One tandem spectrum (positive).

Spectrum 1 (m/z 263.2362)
105.0685 851 C8H9+ loss of C10H22O
107.0855 999 C8H11+ loss of C10H20O
109.0993 779
118.0777 130 C9H10+•
119.0860 330 C9H11+ loss of C9H20O
121.1013 367 C9H13+ loss of C9H18O
131.0841 160 C10H11+ loss of C8H20O
133.0967 398
139.1104 175 C9H15O+ loss of C9H16
147.1206 123
151.1070 172
190.9937 293
203.1096 198
218.0732 137
ID: Ion C18H31O+, likely [M+H]+ of C18H30O; structure open. Retention 1173 s.

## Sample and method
Source given for the study: Environmental
Mass spectrometer: Agilent 6545 LC/Q-TOF
Treatment: CortisoneAcetate
Medium: GAM medium
Project: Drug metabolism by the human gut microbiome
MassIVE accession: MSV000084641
